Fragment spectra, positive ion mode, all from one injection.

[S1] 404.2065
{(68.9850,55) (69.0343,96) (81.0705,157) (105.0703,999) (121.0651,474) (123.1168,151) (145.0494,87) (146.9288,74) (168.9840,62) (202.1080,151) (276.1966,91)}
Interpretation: Ion formula probably C22H30NO6+. tR 306 s.
Fragment ions: 276.1966 C17H26NO2+; 202.1080 C9H16NO4+; 145.0494 C6H9O4+; 121.0651 C8H9O+; 105.0703 C8H9+; 81.0705 C6H9+; 69.0343 C4H5O+
Chance of each structure for C22H26O6 [M+NH4]+: Cc1ccc(C2OC3COC(c4ccc(C)cc4)OC3C(C(O)CO)O2)cc1 0.17; not listed 0.83

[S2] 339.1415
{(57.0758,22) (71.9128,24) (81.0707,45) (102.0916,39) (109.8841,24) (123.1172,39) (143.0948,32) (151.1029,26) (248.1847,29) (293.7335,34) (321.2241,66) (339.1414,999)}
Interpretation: Composition C15H24NaO7+; not identified further. Another ion of the same compound would help confirm this. tR 218 s.

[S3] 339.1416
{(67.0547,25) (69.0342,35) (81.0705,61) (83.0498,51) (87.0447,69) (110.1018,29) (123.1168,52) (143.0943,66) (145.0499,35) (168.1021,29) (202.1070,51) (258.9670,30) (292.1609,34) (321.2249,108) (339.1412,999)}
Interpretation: Fragments with one fitting formula: 145.0499 C6H9O4+, 87.0447 C4H7O2+, 83.0498 C5H7O+, 81.0705 C6H9+, 69.0342 C4H5O+, 67.0547 C5H7+. No confident formula. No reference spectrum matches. tR 239 s.

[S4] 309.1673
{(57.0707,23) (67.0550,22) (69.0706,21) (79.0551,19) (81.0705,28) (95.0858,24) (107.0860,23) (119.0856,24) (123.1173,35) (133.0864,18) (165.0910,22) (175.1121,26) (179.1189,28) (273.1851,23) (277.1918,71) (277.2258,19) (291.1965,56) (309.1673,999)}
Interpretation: Fragments with one fitting formula: 133.0864 C6H13O3+, 119.0856 C9H11+, 107.0860 C8H11+, 95.0858 C7H11+, 81.0705 C6H9+, 69.0706 C5H9+, 67.0550 C5H7+. No confident formula. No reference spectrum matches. tR 282 s.

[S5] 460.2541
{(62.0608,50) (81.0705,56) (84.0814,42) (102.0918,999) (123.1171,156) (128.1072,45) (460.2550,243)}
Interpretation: Fragments with one fitting formula: 102.0918 C5H12NO+, 81.0705 C6H9+. Tentative formulas, best first: C22H38NO9+ (score 0.87, explains 93%). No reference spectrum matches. tR 185 s.

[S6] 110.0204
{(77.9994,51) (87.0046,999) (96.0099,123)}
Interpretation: Reads as magnesium adduct ion (MgC2H4N3O+). tR 148 s.

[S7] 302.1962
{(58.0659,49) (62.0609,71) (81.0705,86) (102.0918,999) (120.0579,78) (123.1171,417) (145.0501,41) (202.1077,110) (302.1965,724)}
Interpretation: Tentatively CC1(C)CC(OC(=O)CCC(=O)O)CC(C)(C)N1CCO or a related isomer (C15H27NO5, [M+H]+). tR 170 s.
Fragment ions: 302.1965 C15H28NO5+ (precursor); 202.1077 C9H16NO4+; 145.0501 C6H9O4+; 102.0918 C5H12NO+; 81.0705 C6H9+; 62.0609 C2H8NO+; 58.0659 C3H8N+
Chance of each structure for C15H27NO5 [M+H]+: CC1(C)CC(O)CC(C)(C)N1CCOC(=O)CCC(=O)O 0.30; CC1(C)CC(OC(=O)CCC(=O)O)CC(C)(C)N1CCO 0.30; not listed 0.40

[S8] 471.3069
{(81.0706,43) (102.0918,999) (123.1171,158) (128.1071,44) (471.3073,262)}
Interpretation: Ion formula probably C24H43N2O7+. tR 266 s.
Fragment ions: 471.3073 C24H43N2O7+ (precursor); 128.1071 C7H14NO+; 102.0918 C5H12NO+; 81.0706 C6H9+

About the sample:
Organism: Homo sapiens
Mass spectrometer: Q Exactive
Run details: clinical group: Alzheimer's disease or chronic illness; material: cerebrospinal fluid; method: C18 reverse phase, positive mode, Q Exactive; extract: methanol-water (4:1)
Dataset: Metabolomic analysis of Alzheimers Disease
Keywords: Alzheimer's, Plasma, CSF
Accession: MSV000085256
